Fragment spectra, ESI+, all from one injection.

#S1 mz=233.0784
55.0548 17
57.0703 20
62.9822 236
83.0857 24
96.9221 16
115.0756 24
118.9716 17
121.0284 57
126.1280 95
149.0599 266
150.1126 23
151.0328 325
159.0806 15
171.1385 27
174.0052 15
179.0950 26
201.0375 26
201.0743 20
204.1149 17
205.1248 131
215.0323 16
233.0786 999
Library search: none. No confident formula. Fragments with one fitting formula: 83.0857 C6H11+, 57.0703 C4H9+, 55.0548 C4H7+. Observed at 4.4 min.

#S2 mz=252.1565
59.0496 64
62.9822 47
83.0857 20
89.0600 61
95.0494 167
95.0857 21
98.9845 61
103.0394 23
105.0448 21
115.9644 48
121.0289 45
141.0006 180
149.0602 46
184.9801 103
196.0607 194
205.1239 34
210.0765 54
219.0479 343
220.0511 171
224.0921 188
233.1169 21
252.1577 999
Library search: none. No confident formula. Fragments with one fitting formula: 103.0394 C4H7O3+, 95.0857 C7H11+, 89.0600 C4H9O2+, 83.0857 C6H11+, 59.0496 C3H7O+. Commonly read as 89.0600 (polyethylene glycol unit), though other structures fit. Observed at 4.4 min.

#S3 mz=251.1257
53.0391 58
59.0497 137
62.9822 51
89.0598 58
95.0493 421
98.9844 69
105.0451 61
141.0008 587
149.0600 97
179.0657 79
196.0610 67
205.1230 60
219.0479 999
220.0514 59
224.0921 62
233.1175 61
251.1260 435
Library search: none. No confident formula. Fragments with one fitting formula: 105.0451 C6H5N2+, 89.0598 C4H9O2+, 59.0497 C3H7O+, 53.0391 C4H5+. Observed at 4.4 min.

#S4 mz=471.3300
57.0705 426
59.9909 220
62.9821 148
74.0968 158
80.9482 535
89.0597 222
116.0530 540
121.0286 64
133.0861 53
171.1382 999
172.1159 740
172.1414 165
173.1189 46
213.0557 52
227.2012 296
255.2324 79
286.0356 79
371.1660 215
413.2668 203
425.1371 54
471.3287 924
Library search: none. No confident formula. Fragments with one fitting formula: 89.0597 C4H9O2+, 74.0968 C4H12N+, 57.0705 C4H9+. Commonly read as 89.0597 (polyethylene glycol unit), though other structures fit. Observed at 4.4 min.

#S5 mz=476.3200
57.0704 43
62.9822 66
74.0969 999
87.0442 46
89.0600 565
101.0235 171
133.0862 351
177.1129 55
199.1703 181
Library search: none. Tentative formulas, best first: C24H46NO8+ 0.10. Fragments with one fitting formula: 101.0235 C4H5O3+, 89.0600 C4H9O2+, 74.0969 C4H12N+. Commonly read as 89.0600 (polyethylene glycol unit), though other structures fit. Observed at 4.4 min.

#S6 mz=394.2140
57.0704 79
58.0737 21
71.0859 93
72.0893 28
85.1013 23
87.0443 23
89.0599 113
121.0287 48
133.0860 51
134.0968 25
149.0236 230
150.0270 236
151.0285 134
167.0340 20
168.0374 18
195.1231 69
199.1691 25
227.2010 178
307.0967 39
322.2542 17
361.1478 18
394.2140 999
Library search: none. No confident formula. Fragments with one fitting formula: 134.0968 C9H12N+, 89.0599 C4H9O2+, 87.0443 C4H7O2+, 85.1013 C6H13+, 71.0859 C5H11+, 57.0704 C4H9+. Commonly read as 89.0599 (polyethylene glycol unit), though other structures fit. Observed at 4.5 min.

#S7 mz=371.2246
57.0705 44 C4H9+
71.0860 66 C5H11+
73.0288 70 C3H5O2+
87.0443 48 C4H7O2+
89.0599 999 C4H9O2+ (piece *CCOCCO)
101.0599 103 C5H9O2+
111.0443 102 C6H7O2+
129.0549 154 C6H9O3+
133.0862 547 C6H13O3+ (piece *CCOCCOCCO)
147.0656 171 C6H11O4+
177.1125 126 C8H17O4+ (piece *CCOCCOCCOCCO)
268.2637 51
327.2004 49 C14H31O8+ loss of C2H4O
Likely Octaethylene glycol, OCCOCCOCCOCCOCCOCCOCCOCCO (C16H34O9, [M+H]+). Confidence 0.83. Observed at 4.5 min.
Chance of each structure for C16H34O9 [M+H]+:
- 0.83 Octaethylene glycol, OCCOCCOCCOCCOCCOCCOCCOCCO
- 0.17 other

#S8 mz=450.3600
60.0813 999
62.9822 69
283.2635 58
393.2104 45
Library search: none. Tentative formulas, best first: C27H48NO4+ 0.49. Fragments with one fitting formula: 60.0813 C3H10N+. Observed at 4.5 min.

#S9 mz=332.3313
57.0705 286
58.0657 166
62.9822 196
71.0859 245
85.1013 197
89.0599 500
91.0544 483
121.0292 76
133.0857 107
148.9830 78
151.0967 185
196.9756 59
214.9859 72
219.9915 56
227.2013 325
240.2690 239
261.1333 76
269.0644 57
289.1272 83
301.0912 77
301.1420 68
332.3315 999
Tentative composition C23H42N+. Observed at 4.5 min.

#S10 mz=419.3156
57.0705 319 C4H9+
71.0859 719 C5H11+
85.1014 376 C6H13+
149.0237 999 C8H5O3+
Ion C26H43O4+, likely [M+H]+ of C26H42O4; structure open. Likely class: Benzene and substituted derivatives. Confidence 0.99. Observed at 4.5 min.
Chance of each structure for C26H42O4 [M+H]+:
- 0.30 Diisononyl phthalate, CC(C)CCCCCCOC(=O)c1ccccc1C(=O)OCCCCCCC(C)C
- 0.05 Bis(3,5,5-trimethylhexyl) phthalate, CC(CCOC(=O)c1ccccc1C(=O)OCCC(C)CC(C)(C)C)CC(C)(C)C
- 0.03 bis(2,4-dimethylheptyl) benzene-1,2-dicarboxylate, CCCC(C)CC(C)COC(=O)c1ccccc1C(=O)OCC(C)CC(C)CCC
- 0.62 other

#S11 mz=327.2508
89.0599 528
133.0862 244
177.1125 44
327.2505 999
Tentative composition C17H36NaO4+. Confidence 0.57. Observed at 4.5 min.

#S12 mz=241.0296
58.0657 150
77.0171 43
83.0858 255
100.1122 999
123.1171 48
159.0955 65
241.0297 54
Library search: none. No confident formula. Observed at 4.5 min.

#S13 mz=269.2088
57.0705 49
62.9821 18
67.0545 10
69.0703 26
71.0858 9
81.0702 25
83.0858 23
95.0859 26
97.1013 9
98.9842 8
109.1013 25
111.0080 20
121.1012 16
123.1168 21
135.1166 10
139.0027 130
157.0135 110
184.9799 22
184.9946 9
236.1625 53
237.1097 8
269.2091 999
Tentative composition C14H30NaO3+. Observed at 4.5 min.

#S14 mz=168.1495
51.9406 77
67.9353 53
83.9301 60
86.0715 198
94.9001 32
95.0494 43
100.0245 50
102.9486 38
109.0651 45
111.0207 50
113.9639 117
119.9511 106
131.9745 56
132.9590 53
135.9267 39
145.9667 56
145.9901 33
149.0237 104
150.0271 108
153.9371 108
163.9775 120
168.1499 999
Ion C9H18N3+, likely [M+H]+ of C9H17N3; structure open. Observed at 4.5 min.

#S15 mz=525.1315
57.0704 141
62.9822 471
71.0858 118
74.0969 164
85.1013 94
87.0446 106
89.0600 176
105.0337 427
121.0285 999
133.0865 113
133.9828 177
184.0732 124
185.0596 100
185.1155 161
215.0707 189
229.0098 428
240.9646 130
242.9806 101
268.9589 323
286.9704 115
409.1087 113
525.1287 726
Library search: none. No confident formula. Fragments with one fitting formula: 133.0865 C6H13O3+, 89.0600 C4H9O2+, 87.0446 C4H7O2+, 85.1013 C6H13+, 74.0969 C4H12N+, 71.0858 C5H11+, 57.0704 C4H9+. Commonly read as 89.0600 (polyethylene glycol unit), though other structures fit. Observed at 4.5 min.

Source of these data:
Instrument: Q Exactive
Run type: blank
Method: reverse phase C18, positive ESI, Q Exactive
Dataset: ABX 3D Mouse Plates 1-16
MassIVE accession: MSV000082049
